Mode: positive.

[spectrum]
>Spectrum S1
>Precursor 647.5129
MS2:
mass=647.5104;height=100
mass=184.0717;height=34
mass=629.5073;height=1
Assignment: The ion is C35H72N2O6P+. This scan alone may not settle the call. Eluted at 263 s.

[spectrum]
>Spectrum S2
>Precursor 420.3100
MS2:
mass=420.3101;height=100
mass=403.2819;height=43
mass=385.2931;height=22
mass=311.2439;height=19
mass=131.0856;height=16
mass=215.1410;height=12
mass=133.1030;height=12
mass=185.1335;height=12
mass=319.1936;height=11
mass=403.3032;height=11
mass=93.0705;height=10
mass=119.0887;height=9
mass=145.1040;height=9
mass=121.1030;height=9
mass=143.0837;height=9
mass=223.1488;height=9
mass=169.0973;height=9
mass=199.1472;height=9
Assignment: Best ion formula, uncertain: C25H42NO4+. Eluted at 130 s.

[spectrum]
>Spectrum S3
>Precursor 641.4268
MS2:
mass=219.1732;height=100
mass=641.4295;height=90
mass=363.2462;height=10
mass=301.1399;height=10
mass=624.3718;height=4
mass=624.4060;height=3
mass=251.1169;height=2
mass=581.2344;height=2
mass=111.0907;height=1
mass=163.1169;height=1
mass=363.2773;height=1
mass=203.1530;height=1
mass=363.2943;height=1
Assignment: Best ion formula, uncertain: C32H63N2NaO7P+. Another ion of the same compound would help confirm this. Confidence 0.54. Eluted at 209 s.

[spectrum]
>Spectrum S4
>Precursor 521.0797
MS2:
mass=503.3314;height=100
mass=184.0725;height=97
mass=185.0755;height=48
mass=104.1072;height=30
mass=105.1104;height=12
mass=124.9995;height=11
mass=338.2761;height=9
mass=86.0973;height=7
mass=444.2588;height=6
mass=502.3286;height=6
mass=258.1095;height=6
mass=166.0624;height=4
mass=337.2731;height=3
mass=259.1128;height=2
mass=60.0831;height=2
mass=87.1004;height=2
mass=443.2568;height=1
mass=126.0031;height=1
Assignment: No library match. No formula scored well. By mass alone: 104.1072 C5H14NO+, 86.0973 C5H12N+. Eluted at 83 s.

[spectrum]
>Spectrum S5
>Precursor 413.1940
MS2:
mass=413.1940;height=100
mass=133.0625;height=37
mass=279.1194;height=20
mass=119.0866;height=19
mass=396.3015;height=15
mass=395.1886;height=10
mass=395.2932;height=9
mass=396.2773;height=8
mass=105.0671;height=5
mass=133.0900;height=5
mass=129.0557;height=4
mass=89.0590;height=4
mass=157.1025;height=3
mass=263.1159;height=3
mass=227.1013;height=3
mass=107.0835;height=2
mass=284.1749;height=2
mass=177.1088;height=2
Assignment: Best ion formula, uncertain: C22H30NaO6+. Eluted at 42 s.

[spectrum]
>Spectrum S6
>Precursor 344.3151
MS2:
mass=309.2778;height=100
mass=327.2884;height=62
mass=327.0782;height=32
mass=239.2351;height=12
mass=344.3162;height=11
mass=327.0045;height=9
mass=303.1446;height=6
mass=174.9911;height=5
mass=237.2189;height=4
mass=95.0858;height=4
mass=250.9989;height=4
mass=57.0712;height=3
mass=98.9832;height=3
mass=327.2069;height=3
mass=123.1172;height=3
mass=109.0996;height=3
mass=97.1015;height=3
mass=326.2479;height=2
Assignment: Best ion formula, uncertain: C20H42NO3+. Confidence 0.62. Eluted at 228 s.
Ranked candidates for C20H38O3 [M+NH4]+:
5-oxoicosanoic acid, CCCCCCCCCCCCCCCC(=O)CCCC(=O)O 7%
17-oxoicosanoic acid, CCCC(=O)CCCCCCCCCCCCCCCC(=O)O 4%
not listed 89%
Annotated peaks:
309.2778: C20H37O2+
327.2884: C20H39O3+
344.3162: precursor

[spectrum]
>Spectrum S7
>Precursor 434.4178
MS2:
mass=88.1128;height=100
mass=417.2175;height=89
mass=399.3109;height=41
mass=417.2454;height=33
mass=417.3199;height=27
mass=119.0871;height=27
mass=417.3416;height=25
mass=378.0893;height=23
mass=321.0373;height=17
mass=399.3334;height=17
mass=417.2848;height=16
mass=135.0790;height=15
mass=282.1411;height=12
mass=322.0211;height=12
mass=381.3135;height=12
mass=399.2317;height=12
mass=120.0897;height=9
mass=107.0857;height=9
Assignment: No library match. No formula scored well. By mass alone: 107.0857 C8H11+, 88.1128 C5H14N+. Eluted at 169 s.

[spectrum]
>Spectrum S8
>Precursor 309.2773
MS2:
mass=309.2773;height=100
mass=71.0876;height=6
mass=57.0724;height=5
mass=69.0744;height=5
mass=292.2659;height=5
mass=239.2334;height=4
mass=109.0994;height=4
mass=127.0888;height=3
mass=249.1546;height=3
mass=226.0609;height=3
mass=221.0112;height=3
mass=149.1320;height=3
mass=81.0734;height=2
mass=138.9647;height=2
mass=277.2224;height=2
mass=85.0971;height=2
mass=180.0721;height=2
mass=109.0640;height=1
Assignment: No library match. No formula scored well. By mass alone: 149.1320 C11H17+. Eluted at 228 s.

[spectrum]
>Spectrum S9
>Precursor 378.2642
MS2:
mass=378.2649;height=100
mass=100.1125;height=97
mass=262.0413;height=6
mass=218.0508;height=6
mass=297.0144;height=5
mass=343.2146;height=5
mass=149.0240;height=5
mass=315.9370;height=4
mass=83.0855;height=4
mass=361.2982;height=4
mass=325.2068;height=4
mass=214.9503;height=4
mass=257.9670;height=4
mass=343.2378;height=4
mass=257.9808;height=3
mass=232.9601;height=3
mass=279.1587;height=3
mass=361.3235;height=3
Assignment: Best ion formula, uncertain: C22H36NO4+. This scan alone may not settle the call. Confidence 0.85. Eluted at 6 s.
Annotated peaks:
83.0855: C6H11+
100.1125: C6H14N+
149.0240: C8H5O3+
378.2649: precursor

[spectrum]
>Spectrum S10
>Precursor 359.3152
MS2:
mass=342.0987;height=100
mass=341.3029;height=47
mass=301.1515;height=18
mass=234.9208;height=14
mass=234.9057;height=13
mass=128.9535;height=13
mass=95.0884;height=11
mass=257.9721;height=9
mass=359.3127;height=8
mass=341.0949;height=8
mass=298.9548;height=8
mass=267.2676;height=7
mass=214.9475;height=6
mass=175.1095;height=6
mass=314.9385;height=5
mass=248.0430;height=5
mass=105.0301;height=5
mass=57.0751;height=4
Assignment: The ion is C21H43O4+. This scan alone may not settle the call. Eluted at 226 s.

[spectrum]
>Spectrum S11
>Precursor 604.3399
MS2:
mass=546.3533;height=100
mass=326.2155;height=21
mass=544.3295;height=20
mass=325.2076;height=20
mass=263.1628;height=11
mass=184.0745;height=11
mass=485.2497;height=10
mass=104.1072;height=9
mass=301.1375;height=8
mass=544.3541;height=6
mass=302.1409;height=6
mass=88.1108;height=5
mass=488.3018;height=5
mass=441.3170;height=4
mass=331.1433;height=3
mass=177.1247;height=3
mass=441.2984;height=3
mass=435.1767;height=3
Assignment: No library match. Formula candidates: C28H56NNaO7PS+, score 0.09. By mass alone: 104.1072 C5H14NO+. Eluted at 113 s.

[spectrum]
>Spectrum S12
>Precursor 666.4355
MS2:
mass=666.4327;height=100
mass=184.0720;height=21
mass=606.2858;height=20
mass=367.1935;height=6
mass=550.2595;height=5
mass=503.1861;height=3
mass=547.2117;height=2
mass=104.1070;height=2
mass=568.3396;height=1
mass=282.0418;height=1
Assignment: Best ion formula, uncertain: C33H65NO10P+. Eluted at 80 s.

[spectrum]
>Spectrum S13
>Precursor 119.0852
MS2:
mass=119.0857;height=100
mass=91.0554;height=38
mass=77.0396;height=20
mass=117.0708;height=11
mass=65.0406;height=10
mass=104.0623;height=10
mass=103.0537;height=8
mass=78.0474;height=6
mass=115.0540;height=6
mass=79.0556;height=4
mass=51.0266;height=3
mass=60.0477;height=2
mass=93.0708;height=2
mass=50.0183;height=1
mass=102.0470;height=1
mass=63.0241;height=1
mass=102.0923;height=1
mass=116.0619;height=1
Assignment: The ion is C9H11+. Possibly formed in the source. Eluted at 49 s.

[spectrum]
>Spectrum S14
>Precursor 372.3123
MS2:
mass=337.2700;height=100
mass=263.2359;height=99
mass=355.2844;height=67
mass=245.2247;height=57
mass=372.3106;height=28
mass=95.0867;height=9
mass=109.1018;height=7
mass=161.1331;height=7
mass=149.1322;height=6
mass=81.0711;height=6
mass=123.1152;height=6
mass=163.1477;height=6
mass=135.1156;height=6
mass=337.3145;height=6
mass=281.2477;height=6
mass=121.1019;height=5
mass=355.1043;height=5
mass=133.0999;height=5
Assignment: The ion is C21H42NO4+. Confidence 1.00. Eluted at 132 s.
Annotated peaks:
109.1018: C8H13+
121.1019: C9H13+
149.1322: C11H17+
161.1331: C12H17+
163.1477: C12H19+
245.2247: C18H29+
263.2359: C18H31O+
281.2477: C18H33O2+
355.2844: C21H39O4+
372.3106: precursor

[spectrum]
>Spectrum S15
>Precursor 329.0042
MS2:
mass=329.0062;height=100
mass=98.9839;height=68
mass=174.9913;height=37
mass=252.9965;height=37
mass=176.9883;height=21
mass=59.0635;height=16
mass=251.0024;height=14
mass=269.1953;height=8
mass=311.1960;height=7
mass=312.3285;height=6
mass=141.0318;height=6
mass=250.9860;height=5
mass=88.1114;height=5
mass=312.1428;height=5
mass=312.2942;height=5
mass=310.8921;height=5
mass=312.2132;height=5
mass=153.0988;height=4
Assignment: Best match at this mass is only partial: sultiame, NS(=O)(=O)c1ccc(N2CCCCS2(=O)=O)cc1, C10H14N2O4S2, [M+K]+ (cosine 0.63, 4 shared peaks). No formula scored well. By mass alone: 88.1114 C5H14N+. Eluted at 6 s.

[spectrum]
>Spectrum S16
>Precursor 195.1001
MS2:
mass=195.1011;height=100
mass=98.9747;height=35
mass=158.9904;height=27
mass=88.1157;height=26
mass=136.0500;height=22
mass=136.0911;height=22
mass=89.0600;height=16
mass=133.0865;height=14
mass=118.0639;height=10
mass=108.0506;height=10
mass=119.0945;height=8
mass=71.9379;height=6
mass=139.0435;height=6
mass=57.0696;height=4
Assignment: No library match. No formula scored well. By mass alone: 133.0865 C6H13O3+, 89.0600 C4H9O2+, 57.0696 C4H9+. Eluted at 254 s.

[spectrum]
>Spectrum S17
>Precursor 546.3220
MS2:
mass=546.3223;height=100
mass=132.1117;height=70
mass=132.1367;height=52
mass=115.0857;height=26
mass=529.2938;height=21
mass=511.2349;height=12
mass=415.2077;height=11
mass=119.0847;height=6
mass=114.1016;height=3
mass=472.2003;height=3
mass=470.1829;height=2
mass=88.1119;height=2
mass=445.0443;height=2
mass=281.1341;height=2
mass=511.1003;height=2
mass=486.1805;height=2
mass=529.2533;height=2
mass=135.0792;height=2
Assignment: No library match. Formula candidates: C24H42F2N7O5+, score 0.26. Neutral losses: NH3 to 529.2938. By mass alone: 119.0847 C9H11+, 115.0857 C5H11N2O+. Eluted at 38 s.

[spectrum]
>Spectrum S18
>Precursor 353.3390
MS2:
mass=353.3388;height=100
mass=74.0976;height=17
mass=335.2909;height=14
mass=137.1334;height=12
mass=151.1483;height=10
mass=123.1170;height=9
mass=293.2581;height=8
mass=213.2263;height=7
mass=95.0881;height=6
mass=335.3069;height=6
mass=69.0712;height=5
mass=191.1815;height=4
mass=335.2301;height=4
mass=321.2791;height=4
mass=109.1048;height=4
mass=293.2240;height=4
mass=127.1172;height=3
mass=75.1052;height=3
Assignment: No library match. No formula scored well. By mass alone: 151.1483 C11H19+, 137.1334 C10H17+, 123.1170 C9H15+. Eluted at 165 s.

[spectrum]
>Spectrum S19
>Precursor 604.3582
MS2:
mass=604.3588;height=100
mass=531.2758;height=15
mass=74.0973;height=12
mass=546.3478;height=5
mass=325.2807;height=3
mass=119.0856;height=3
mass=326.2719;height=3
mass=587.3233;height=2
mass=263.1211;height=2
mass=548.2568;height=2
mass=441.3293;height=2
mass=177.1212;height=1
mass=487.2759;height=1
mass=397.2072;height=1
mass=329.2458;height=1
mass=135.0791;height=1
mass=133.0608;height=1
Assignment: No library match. No formula scored well. By mass alone: 119.0856 C9H11+, 74.0973 C4H12N+. Eluted at 164 s.

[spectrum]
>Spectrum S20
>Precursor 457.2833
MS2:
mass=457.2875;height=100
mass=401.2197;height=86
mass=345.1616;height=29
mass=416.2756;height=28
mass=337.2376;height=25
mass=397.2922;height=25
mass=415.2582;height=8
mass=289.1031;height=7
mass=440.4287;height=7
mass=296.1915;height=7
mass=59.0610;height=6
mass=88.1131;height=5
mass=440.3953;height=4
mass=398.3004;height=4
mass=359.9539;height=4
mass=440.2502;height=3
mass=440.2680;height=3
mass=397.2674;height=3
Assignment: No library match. No formula scored well. Neutral losses: C4H8 to 401.2197. By mass alone: 59.0610 C2H7N2+. Eluted at 230 s.

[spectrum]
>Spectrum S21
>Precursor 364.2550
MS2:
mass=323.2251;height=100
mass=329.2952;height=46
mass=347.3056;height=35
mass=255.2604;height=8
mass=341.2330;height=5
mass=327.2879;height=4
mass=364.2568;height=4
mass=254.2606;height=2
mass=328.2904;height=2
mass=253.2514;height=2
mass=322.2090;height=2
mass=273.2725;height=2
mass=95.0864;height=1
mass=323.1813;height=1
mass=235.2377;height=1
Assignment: Best ion formula, uncertain: C22H35O4+. The selected precursor is its M+1 isotope peak. Eluted at 194 s.

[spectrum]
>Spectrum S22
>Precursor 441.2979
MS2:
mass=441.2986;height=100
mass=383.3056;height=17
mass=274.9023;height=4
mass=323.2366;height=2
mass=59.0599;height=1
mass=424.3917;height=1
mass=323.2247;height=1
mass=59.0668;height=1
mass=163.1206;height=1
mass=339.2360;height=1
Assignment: Best ion formula, uncertain: C23H46KO5+. Another ion of the same compound would help confirm this. Eluted at 212 s.

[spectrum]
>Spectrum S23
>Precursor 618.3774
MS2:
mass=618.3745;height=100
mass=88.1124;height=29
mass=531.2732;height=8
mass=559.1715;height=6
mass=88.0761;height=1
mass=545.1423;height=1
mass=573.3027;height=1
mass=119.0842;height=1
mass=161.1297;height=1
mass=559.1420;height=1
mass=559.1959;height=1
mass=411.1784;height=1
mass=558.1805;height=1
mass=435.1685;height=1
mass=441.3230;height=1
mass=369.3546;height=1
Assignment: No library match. Formula candidates: C38H52NO6+, score 0.11. By mass alone: 88.1124 C5H14N+. Eluted at 187 s.

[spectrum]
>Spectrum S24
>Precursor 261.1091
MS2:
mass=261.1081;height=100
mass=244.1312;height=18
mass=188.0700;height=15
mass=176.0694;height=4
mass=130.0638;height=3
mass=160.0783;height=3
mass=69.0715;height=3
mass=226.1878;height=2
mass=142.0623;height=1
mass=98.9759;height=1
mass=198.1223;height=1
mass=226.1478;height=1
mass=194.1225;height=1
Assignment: The ion is C13H18NaO4+. Another ion of the same compound would help confirm this. Eluted at 32 s.

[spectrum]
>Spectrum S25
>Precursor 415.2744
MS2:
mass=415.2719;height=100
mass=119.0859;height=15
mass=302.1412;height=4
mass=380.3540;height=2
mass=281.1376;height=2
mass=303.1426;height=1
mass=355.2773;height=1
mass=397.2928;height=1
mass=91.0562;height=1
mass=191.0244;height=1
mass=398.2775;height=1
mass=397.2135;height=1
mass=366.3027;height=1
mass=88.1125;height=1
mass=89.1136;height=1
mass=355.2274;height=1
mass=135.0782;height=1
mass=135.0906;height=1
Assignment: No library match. No formula scored well. By mass alone: 119.0859 C9H11+, 88.1125 C5H14N+. Eluted at 211 s.

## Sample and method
Species: Mus musculus
Time: 16 weeks of age
Material: plasma
Strain: C57BL/6
Treatment: control diet
Study: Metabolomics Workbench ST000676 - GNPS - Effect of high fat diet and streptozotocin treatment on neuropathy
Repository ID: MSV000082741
